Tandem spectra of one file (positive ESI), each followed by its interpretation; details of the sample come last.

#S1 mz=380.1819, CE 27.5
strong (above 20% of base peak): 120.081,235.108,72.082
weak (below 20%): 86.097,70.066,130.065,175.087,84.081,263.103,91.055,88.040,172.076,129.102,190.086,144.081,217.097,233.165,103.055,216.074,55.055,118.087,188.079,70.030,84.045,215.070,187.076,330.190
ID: Tentatively Asp-Phe-Val, CC(C)C(NC(=O)C(Cc1ccccc1)NC(=O)C(N)CC(=O)O)C(=O)O or a related isomer (C18H25N3O6, [M+H]+). Confidence 0.64.
Possible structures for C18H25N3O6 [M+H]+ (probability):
  Asp-Phe-Val, CC(C)C(NC(=O)C(Cc1ccccc1)NC(=O)C(N)CC(=O)O)C(=O)O (0.64)
  not listed (0.36)
Peak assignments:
  m/z 70.066 C4H8N+
  m/z 72.082 C4H10N+
  m/z 84.081 C5H10N+
  m/z 86.097 C5H12N+
  m/z 88.040 C3H6NO2+
  m/z 91.055 C7H7+
  m/z 103.055 C8H7+
  m/z 120.081 C8H10N+
  m/z 129.102 C6H13N2O+
  m/z 130.065 C9H8N+
  m/z 144.081 C10H10N+
  m/z 172.076 C11H10NO+
  m/z 175.087 C10H11N2O+
  m/z 190.086 C11H12NO2+
  m/z 217.097 C12H13N2O2+
  m/z 233.165 C14H21N2O+
  m/z 235.108 C12H15N2O3+
  m/z 263.103 C13H15N2O4+

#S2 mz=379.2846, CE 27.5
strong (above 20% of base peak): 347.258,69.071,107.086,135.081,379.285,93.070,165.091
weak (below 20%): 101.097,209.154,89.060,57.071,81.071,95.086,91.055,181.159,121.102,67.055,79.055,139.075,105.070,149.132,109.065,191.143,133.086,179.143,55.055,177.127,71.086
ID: Ion C23H39O4+, likely [M+H]+ of C23H38O4; structure open. Confidence 0.81.
Peak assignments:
  m/z 55.055 C4H7+
  m/z 57.071 C4H9+
  m/z 67.055 C5H7+
  m/z 69.071 C5H9+
  m/z 71.086 C5H11+
  m/z 79.055 C6H7+
  m/z 81.071 C6H9+
  m/z 91.055 C7H7+
  m/z 93.070 C7H9+
  m/z 95.086 C7H11+
  m/z 101.097 C6H13O+
  m/z 105.070 C8H9+
  m/z 107.086 C8H11+
  m/z 109.065 C7H9O+
  m/z 121.102 C9H13+
  m/z 135.081 C9H11O+
  m/z 139.075 C8H11O2+
  m/z 149.132 C11H17+
  m/z 165.091 C10H13O2+
  m/z 177.127 C12H17O+
  m/z 179.143 C12H19O+
  m/z 181.159 C12H21O+
  m/z 191.143 C13H19O+
  m/z 209.154 C13H21O2+
  m/z 347.258 C22H35O3+ (loss of CH4O)
  m/z 379.285 C23H39O4+ precursor

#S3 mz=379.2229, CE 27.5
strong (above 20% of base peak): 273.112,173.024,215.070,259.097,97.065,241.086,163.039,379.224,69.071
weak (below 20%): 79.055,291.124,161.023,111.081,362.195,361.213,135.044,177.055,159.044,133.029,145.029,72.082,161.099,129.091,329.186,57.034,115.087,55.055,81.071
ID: Ion C20H31N2O5+, likely [M+H]+ of C20H30N2O5; structure open. Some main peaks are unassigned, so the spectrum may be mixed.

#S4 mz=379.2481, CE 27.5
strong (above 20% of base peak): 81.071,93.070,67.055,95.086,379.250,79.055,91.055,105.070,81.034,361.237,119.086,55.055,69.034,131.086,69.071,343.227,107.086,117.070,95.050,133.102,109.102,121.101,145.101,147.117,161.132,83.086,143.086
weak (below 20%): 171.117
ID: Ion C22H35O5+, likely [M+H]+ of C22H34O5; structure open. Class: Prenol lipids. Confidence 0.87.
Possible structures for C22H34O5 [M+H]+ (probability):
  CC(=O)OCC1=CC(=O)CC2C1(C)CCC(C)C2(C)CCC(C)CC(=O)O (0.31)
  not listed (0.69)
Peak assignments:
  m/z 55.055 C4H7+
  m/z 67.055 C5H7+
  m/z 69.034 C4H5O+
  m/z 69.071 C5H9+
  m/z 79.055 C6H7+
  m/z 81.034 C5H5O+
  m/z 81.071 C6H9+
  m/z 83.086 C6H11+
  m/z 91.055 C7H7+
  m/z 93.070 C7H9+
  m/z 95.050 C6H7O+
  m/z 95.086 C7H11+
  m/z 105.070 C8H9+
  m/z 107.086 C8H11+
  m/z 109.102 C8H13+
  m/z 117.070 C9H9+
  m/z 119.086 C9H11+
  m/z 121.101 C9H13+
  m/z 131.086 C10H11+
  m/z 133.102 C10H13+
  m/z 143.086 C11H11+
  m/z 145.101 C11H13+
  m/z 147.117 C11H15+
  m/z 161.132 C12H17+
  m/z 171.117 C13H15+
  m/z 343.227 C22H31O3+ (loss of 2 H2O)
  m/z 361.237 C22H33O4+ (loss of H2O)
  m/z 379.250 C22H35O5+ precursor

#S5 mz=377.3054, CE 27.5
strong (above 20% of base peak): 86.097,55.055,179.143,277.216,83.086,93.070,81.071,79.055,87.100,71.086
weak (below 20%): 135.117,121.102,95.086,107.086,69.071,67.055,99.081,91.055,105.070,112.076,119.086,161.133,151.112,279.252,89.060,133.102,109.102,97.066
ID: Small ions: 161.133 C12H17+, 151.112 C10H15O+, 135.117 C10H15+, 133.102 C10H13+, 121.102 C9H13+, 119.086 C9H11+, 112.076 C6H10NO+, 109.102 C8H13+, 107.086 C8H11+, 105.070 C8H9+, 99.081 C6H11O+, 95.086 C7H11+, 93.070 C7H9+, 91.055 C7H7+, 89.060 C4H9O2+, 86.097 C5H12N+, 83.086 C6H11+, 79.055 C6H7+.

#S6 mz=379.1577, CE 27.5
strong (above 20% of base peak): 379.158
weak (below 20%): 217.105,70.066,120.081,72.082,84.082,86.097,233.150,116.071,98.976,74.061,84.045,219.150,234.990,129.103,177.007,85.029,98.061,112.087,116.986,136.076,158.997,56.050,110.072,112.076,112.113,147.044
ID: Precursor loses C6H10O5 to 217.105. Small ions: 136.076 C8H10NO+, 129.103 C6H13N2O+, 120.081 C8H10N+, 116.071 C5H10NO2+, 112.113 C7H14N+, 112.087 C5H10N3+, 112.076 C6H10NO+, 98.061 C5H8NO+, 86.097 C5H12N+, 85.029 C4H5O2+, 84.082 C5H10N+, 84.045 C4H6NO+, 74.061 C3H8NO+, 72.082 C4H10N+.

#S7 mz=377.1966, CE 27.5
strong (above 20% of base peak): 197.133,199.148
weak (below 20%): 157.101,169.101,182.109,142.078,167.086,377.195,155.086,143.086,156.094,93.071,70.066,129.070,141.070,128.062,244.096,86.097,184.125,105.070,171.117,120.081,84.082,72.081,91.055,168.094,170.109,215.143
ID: Ion C21H29O6+, likely [M+H]+ of C21H28O6; structure open. Confidence 0.78.
Peak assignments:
  m/z 93.071 C7H9+
  m/z 129.070 C10H9+
  m/z 141.070 C11H9+
  m/z 142.078 C11H10+•
  m/z 143.086 C11H11+
  m/z 155.086 C12H11+
  m/z 157.101 C12H13+
  m/z 167.086 C13H11+
  m/z 169.101 C13H13+
  m/z 182.109 C14H14+•
  m/z 197.133 C15H17+
  m/z 199.148 C15H19+
  m/z 377.195 C21H29O6+ precursor

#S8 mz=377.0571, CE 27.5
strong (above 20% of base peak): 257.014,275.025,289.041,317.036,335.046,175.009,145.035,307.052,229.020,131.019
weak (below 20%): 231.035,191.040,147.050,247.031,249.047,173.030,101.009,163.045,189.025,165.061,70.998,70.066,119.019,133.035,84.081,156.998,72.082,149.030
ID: Precursor loses C2H2O to 335.046, C2H4O2 to 317.036. Small ions: 84.081 C5H10N+, 72.082 C4H10N+, 70.066 C4H8N+.

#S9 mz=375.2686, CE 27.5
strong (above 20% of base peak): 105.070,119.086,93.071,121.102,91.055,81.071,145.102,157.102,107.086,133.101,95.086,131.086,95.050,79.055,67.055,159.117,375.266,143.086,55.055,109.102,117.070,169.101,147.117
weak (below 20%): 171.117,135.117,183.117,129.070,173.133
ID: Best ion formula, uncertain: C27H35O+. Confidence 0.74.
Possible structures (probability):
  3-hydroxy-10'-apo-alpha-carotenal, CC(C=CC=O)=CC=CC=C(C)C=CC=C(C)C=CC1C(C)=CC(O)CC1(C)C as [M+H-H2O]+ (0.13)
  CC(C=CC=O)=CC=CC=C(C)C=CC=C(C)C=CC1C(C)=CC=CC1(C)C as [M+H]+ (in silico) (0.09)
  not listed (0.78)
Peak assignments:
  m/z 55.055 C4H7+
  m/z 67.055 C5H7+
  m/z 79.055 C6H7+
  m/z 81.071 C6H9+
  m/z 91.055 C7H7+
  m/z 93.071 C7H9+
  m/z 95.050 C6H7O+
  m/z 95.086 C7H11+
  m/z 105.070 C8H9+
  m/z 107.086 C8H11+
  m/z 109.102 C8H13+
  m/z 117.070 C9H9+
  m/z 119.086 C9H11+
  m/z 121.102 C9H13+
  m/z 129.070 C10H9+
  m/z 131.086 C10H11+
  m/z 133.101 C10H13+
  m/z 135.117 C10H15+
  m/z 143.086 C11H11+
  m/z 145.102 C11H13+
  m/z 147.117 C11H15+
  m/z 157.102 C12H13+
  m/z 159.117 C12H15+
  m/z 169.101 C13H13+
  m/z 171.117 C13H15+
  m/z 173.133 C13H17+
  m/z 183.117 C14H15+
  m/z 375.266 C27H35O+ precursor

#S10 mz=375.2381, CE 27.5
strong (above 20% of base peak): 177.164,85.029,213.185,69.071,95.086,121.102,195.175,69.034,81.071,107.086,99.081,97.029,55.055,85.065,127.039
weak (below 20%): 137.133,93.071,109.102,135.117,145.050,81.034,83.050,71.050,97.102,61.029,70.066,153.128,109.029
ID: Precursor loses C6H10O5 to 213.185, C6H12O6 to 195.175. Small ions: 153.128 C10H17O+, 145.050 C6H9O4+, 137.133 C10H17+, 135.117 C10H15+, 127.039 C6H7O3+, 121.102 C9H13+, 109.102 C8H13+, 109.029 C6H5O2+, 107.086 C8H11+, 99.081 C6H11O+, 97.102 C7H13+, 97.029 C5H5O2+, 95.086 C7H11+, 93.071 C7H9+, 85.065 C5H9O+, 85.029 C4H5O2+, 83.050 C5H7O+, 81.071 C6H9+, 70.066 C4H8N+.

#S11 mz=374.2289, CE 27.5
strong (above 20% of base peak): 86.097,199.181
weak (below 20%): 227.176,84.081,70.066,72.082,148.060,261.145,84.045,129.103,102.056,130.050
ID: Tentatively Ile-Ile-Glu, CCC(C)C(N)C(=O)NC(C(=O)NC(CCC(=O)O)C(=O)O)C(C)CC or a related isomer (C17H31N3O6, [M+H]+). Confidence 0.51.
Possible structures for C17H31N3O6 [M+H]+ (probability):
  Ile-Ile-Glu, CCC(C)C(N)C(=O)NC(C(=O)NC(CCC(=O)O)C(=O)O)C(C)CC (0.17)
  Leu-Leu-Glu, CC(C)CC(N)C(=O)NC(CC(C)C)C(=O)NC(CCC(=O)O)C(=O)O (0.10)
  Ile-Leu-Glu, CCC(C)C(N)C(=O)NC(CC(C)C)C(=O)NC(CCC(=O)O)C(=O)O (0.07)
  Leu-Ile-Glu, CCC(C)C(NC(=O)C(N)CC(C)C)C(=O)NC(CCC(=O)O)C(=O)O (0.05)
  not listed (0.61)
Peak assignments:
  m/z 70.066 C4H8N+
  m/z 72.082 C4H10N+
  m/z 84.045 C4H6NO+
  m/z 84.081 C5H10N+
  m/z 86.097 C5H12N+
  m/z 148.060 C5H10NO4+
  m/z 199.181 C11H23N2O+
  m/z 227.176 C12H23N2O2+
  m/z 261.145 C11H21N2O5+

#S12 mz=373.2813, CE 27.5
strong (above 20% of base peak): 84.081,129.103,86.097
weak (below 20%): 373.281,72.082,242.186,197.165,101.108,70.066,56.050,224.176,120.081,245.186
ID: Tentatively Leu-Lys-Leu, CC(C)CC(N)C(=O)NC(CCCCN)C(=O)NC(CC(C)C)C(=O)O or a related isomer (C18H36N4O4, [M+H]+). Confidence 0.52.
Peak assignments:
  m/z 70.066 C4H8N+
  m/z 72.082 C4H10N+
  m/z 84.081 C5H10N+
  m/z 86.097 C5H12N+
  m/z 101.108 C5H13N2+
  m/z 129.103 C6H13N2O+
  m/z 197.165 C11H21N2O+
  m/z 242.186 C12H24N3O2+
  m/z 373.281 C18H37N4O4+ precursor

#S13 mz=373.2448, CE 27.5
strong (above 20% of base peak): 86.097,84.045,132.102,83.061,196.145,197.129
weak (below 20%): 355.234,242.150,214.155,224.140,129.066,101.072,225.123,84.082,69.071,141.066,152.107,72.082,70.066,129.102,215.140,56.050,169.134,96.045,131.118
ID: Tentatively Gln-Leu-Ile, CCC(C)C(NC(=O)C(CC(C)C)NC(=O)C(N)CCC(N)=O)C(=O)O or a related isomer (C17H32N4O5, [M+H]+). Confidence 0.52.
Possible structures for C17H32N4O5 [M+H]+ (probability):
  Gln-Ile-Leu, CCC(C)C(NC(=O)C(N)CCC(N)=O)C(=O)NC(CC(C)C)C(=O)O (0.08)
  Gln-Leu-Ile, CCC(C)C(NC(=O)C(CC(C)C)NC(=O)C(N)CCC(N)=O)C(=O)O (0.05)
  Gln-Leu-Leu, CC(C)CC(NC(=O)C(CC(C)C)NC(=O)C(N)CCC(N)=O)C(=O)O (0.05)
  not listed (0.82)
Peak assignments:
  m/z 69.071 C5H9+
  m/z 72.082 C4H10N+
  m/z 83.061 C4H7N2+
  m/z 84.045 C4H6NO+
  m/z 84.082 C5H10N+
  m/z 86.097 C5H12N+
  m/z 101.072 C4H9N2O+
  m/z 129.066 C5H9N2O2+
  m/z 132.102 C6H14NO2+
  m/z 141.066 C6H9N2O2+
  m/z 152.107 C9H14NO+
  m/z 196.145 C10H18N3O+
  m/z 197.129 C10H17N2O2+
  m/z 214.155 C10H20N3O2+
  m/z 224.140 C11H18N3O2+
  m/z 225.123 C11H17N2O3+
  m/z 242.150 C11H20N3O3+
  m/z 355.234 C17H31N4O4+ (loss of H2O)

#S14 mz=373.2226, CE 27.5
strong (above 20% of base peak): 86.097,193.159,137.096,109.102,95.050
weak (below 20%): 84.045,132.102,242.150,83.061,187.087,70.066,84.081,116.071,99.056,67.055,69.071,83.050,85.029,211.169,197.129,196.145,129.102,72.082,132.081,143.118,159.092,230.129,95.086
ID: Precursor loses C6H12O6 to 193.159. Small ions: 159.092 C10H11N2+, 143.118 C7H15N2O+, 137.096 C9H13O+, 132.102 C6H14NO2+, 132.081 C9H10N+, 129.102 C6H13N2O+, 116.071 C5H10NO2+, 109.102 C8H13+, 99.056 C4H7N2O+, 95.050 C6H7O+, 86.097 C5H12N+, 85.029 C4H5O2+, 84.081 C5H10N+, 84.045 C4H6NO+, 83.061 C4H7N2+, 83.050 C5H7O+.

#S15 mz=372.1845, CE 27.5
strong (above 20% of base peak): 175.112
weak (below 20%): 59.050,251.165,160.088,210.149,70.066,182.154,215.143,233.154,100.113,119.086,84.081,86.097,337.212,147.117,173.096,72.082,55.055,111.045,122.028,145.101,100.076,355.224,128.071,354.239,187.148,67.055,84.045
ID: Formula candidates: C18H30NO5S+ (score 0.59, explains 77%). The first would be C18H29NO5S as [M+H]+. Assuming C18H30NO5S+: assigned ions: 251.165 C15H23O3+, 233.154 C15H21O2+, 215.143 C15H19O+, 210.149 C12H20NO2+, 182.154 C11H20NO+, 175.112 C12H15O+, 173.096 C12H13O+, 147.117 C11H15+, 119.086 C9H11+, 100.113 C6H14N+, 86.097 C5H12N+, 84.081 C5H10N+, 72.082 C4H10N+, 70.066 C4H8N+, 59.050 C3H7O+, 55.055 C4H7+.

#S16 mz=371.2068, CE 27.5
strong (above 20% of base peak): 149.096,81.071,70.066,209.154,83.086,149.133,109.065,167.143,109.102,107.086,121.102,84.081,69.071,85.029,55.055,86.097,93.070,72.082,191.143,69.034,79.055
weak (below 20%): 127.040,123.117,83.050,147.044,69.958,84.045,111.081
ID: Precursor loses C6H10O5 to 209.154, C6H12O6 to 191.143. Small ions: 167.143 C11H19O+, 149.133 C11H17+, 149.096 C10H13O+, 127.040 C6H7O3+, 123.117 C9H15+, 121.102 C9H13+, 111.081 C7H11O+, 109.102 C8H13+, 109.065 C7H9O+, 107.086 C8H11+, 93.070 C7H9+, 84.081 C5H10N+, 84.045 C4H6NO+, 83.086 C6H11+.

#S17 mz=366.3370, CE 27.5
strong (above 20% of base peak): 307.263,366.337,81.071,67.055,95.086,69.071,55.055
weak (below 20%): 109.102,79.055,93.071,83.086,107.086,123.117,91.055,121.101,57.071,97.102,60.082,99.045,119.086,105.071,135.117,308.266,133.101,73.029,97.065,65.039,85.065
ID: Tentatively the lipid FA 18:2 ester of choline (C23H44NO2, [M]+). Confidence 0.65.
Peak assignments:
  m/z 55.055 C4H7+
  m/z 57.071 C4H9+
  m/z 67.055 C5H7+
  m/z 69.071 C5H9+
  m/z 79.055 C6H7+
  m/z 81.071 C6H9+
  m/z 83.086 C6H11+
  m/z 91.055 C7H7+
  m/z 93.071 C7H9+
  m/z 95.086 C7H11+
  m/z 107.086 C8H11+
  m/z 109.102 C8H13+
  m/z 121.101 C9H13+
  m/z 123.117 C9H15+
  m/z 307.263 C20H35O2+ (loss of C3H9N)
  m/z 366.337 C23H44NO2+ precursor

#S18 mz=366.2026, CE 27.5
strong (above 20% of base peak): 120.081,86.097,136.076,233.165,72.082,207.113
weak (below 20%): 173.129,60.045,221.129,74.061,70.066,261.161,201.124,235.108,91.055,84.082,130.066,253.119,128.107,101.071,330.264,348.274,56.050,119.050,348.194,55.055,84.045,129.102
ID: Tentatively Leu-Phe-Ser, CC(C)CC(N)C(=O)NC(Cc1ccccc1)C(=O)NC(CO)C(=O)O or a related isomer (C18H27N3O5, [M+H]+). Class: Polypeptides. Confidence 0.51.
Possible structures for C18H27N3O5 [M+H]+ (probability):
  Leu-Phe-Ser, CC(C)CC(N)C(=O)NC(Cc1ccccc1)C(=O)NC(CO)C(=O)O (0.08)
  Leu-Ser-Phe, CC(C)CC(N)C(=O)NC(CO)C(=O)NC(Cc1ccccc1)C(=O)O (0.05)
  not listed (0.87)
Peak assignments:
  m/z 56.050 C3H6N+
  m/z 60.045 C2H6NO+
  m/z 70.066 C4H8N+
  m/z 72.082 C4H10N+
  m/z 74.061 C3H8NO+
  m/z 84.082 C5H10N+
  m/z 86.097 C5H12N+
  m/z 91.055 C7H7+
  m/z 101.071 C4H9N2O+
  m/z 119.050 C8H7O+
  m/z 120.081 C8H10N+
  m/z 128.107 C7H14NO+
  m/z 130.066 C9H8N+
  m/z 136.076 C8H10NO+
  m/z 173.129 C8H17N2O2+
  m/z 201.124 C9H17N2O3+
  m/z 207.113 C11H15N2O2+
  m/z 221.129 C12H17N2O2+
  m/z 233.165 C14H21N2O+
  m/z 235.108 C12H15N2O3+
  m/z 253.119 C12H17N2O4+
  m/z 261.161 C15H21N2O2+

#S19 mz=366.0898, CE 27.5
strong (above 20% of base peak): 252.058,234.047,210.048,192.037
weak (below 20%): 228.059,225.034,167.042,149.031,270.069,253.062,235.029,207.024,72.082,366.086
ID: Precursor loses C5H8O4 to 234.047.

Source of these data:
Species named by the depositors: Lycium chinense
Instrument: Q Exactive
Project: Reference metabolome of Lycium chinense, several tissues, redundant spectra removed
